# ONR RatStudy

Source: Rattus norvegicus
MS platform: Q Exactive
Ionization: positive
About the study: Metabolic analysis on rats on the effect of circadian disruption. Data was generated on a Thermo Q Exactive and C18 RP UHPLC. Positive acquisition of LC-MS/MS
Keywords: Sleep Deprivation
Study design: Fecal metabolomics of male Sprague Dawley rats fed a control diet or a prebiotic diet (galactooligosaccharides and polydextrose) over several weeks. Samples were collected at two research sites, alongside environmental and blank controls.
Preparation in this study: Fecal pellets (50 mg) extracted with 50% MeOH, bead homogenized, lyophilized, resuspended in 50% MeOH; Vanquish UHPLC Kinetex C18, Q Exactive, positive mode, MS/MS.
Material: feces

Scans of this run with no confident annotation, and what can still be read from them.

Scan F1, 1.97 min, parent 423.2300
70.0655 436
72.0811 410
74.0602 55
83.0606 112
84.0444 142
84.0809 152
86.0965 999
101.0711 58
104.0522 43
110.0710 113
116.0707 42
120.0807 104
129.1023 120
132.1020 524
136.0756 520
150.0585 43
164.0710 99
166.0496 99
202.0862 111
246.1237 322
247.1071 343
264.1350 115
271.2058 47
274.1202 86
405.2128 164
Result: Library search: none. No formula scored well. Low-mass fragments fit 120.0807 C8H10N+, 110.0710 C5H8N3+, 86.0965 C5H12N+, 84.0809 C5H10N+, 84.0444 C4H6NO+, 83.0606 C4H7N2+, 72.0811 C4H10N+, 70.0655 C4H8N+.

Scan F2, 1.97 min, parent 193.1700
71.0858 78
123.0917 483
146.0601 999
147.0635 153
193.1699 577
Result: Peaks explained: 123.0917 C7H11N2+, 71.0858 C5H11+. The ion is C12H21N2+.

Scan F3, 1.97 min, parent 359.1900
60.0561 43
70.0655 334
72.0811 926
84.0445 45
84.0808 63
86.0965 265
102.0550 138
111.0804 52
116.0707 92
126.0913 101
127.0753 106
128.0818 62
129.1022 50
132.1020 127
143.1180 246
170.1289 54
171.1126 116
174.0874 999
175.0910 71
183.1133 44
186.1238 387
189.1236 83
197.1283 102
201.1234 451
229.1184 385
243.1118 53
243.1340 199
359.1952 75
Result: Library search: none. No formula scored well. Low-mass fragments fit 116.0707 C5H10NO2+, 102.0550 C4H8NO2+, 86.0965 C5H12N+, 84.0808 C5H10N+, 72.0811 C4H10N+, 70.0655 C4H8N+.

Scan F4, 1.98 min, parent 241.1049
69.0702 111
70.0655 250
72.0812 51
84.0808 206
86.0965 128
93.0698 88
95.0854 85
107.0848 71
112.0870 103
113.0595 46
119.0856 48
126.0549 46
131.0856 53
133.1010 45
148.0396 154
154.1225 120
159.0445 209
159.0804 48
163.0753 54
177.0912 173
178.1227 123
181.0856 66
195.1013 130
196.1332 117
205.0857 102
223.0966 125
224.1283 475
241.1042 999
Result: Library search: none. No formula scored well. Low-mass fragments fit 131.0856 C10H11+, 107.0848 C8H11+, 95.0854 C7H11+, 86.0965 C5H12N+, 84.0808 C5H10N+, 72.0812 C4H10N+, 70.0655 C4H8N+, 69.0702 C5H9+.

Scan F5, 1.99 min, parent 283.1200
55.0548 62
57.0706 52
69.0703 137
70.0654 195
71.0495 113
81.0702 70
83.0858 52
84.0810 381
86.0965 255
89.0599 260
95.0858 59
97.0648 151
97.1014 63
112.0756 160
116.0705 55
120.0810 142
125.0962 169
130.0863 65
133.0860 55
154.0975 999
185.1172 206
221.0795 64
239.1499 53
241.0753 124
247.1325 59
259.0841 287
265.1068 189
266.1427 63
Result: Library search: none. No formula scored well. Low-mass fragments fit 120.0810 C8H10N+, 89.0599 C4H9O2+, 86.0965 C5H12N+, 84.0810 C5H10N+, 81.0702 C6H9+, 71.0495 C4H7O+, 70.0654 C4H8N+, 69.0703 C5H9+.

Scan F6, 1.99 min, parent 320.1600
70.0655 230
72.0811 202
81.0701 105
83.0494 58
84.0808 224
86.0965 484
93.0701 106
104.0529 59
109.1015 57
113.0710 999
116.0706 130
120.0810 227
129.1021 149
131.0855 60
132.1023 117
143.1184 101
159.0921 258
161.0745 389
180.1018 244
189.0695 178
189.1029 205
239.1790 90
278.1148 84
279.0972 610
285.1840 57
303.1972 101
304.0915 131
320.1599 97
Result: C16H22N3O4+; most likely C16H21N3O4 as [M+H]+. No structure assigned. A better scan would help confirm this. Confidence 0.71.

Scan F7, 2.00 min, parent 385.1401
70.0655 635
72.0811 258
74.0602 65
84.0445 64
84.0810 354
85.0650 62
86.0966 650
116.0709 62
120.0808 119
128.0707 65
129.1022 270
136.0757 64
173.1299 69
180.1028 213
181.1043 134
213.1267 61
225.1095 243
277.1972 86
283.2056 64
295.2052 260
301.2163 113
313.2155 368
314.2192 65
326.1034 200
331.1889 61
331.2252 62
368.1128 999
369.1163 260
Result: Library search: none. Ranked ion formulas (unconfirmed): C20H21N2O6+, score 0.77; C15H26N2NaO6S+, score 0.16. If C20H21N2O6+: fragments: 368.1128 C20H18NO6+, 86.0966 C5H12N+, 70.0655 C4H8N+. Mass differences fit NH3 to 368.1128.

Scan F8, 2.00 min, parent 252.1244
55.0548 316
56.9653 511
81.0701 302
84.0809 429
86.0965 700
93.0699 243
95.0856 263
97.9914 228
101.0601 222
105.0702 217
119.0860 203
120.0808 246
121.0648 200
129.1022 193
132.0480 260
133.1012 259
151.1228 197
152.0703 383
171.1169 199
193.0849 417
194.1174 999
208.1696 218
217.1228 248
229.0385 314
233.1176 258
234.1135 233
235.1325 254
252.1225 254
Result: C13H18NO4+; most likely C13H17NO4 as [M+H]+. No structure assigned. A better scan would help confirm this. Confidence 0.77.
